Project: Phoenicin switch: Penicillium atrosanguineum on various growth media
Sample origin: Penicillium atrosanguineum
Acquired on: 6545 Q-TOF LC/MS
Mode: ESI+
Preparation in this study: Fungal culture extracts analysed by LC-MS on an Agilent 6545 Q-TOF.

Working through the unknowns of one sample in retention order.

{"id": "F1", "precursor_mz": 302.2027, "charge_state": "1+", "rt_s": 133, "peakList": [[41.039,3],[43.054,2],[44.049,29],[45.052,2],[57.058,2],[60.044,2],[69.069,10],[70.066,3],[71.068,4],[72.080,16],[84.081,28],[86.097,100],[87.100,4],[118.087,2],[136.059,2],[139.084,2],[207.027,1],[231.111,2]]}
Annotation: By mass alone: 86.097 C5H12N+, 84.081 C5H10N+, 72.080 C4H10N+, 69.069 C5H9+, 44.049 C2H6N+. Commonly read as 86.097 (leucine or isoleucine immonium), 84.081 (lysine or pipecolate immonium), though other structures fit.

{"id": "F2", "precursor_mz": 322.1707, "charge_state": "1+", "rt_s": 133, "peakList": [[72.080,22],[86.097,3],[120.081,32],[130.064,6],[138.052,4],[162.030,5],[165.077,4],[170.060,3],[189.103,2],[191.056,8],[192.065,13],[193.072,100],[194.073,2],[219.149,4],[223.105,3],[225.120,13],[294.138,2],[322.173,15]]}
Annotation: Best ion formula, uncertain: C14H25N3NaO4+. This ion alone may not settle the call.
Peak assignments: 322.173 precursor | 225.120 C9H18N2NaO3+ loss of C5H7NO | 219.149 C13H19N2O+ loss of CH6NNaO3 | 130.064 C9H8N+ loss of C5H17N2NaO4 | 120.081 C8H10N+ | 72.080 C4H10N+

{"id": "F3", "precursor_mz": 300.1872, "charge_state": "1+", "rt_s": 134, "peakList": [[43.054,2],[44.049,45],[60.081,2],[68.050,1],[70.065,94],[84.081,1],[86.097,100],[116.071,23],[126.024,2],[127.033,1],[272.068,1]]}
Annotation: By mass alone: 116.071 C5H10NO2+, 86.097 C5H12N+, 70.065 C4H8N+, 44.049 C2H6N+. Commonly read as 86.097 (leucine or isoleucine immonium), 70.065 (proline immonium), though other structures fit.
